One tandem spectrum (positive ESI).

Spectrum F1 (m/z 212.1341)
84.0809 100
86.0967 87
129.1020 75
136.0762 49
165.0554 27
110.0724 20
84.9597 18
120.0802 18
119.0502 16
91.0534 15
No confident match or formula. Retention time: 2.1 min.

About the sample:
Sample origin: Eggerthella lenta
MS platform: maXis
Study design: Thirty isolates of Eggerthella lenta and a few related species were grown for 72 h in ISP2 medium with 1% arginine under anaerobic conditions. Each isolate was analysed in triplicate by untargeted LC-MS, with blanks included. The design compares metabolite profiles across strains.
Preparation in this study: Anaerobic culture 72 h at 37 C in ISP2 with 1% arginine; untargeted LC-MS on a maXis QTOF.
Sample metadata: medium: ISP2 with 1% arginine; strain: 28B; time: 72 h; method: maXis; setting: anaerobic, 37 C
Study: UCSF E lenta cultures of 30 isolates
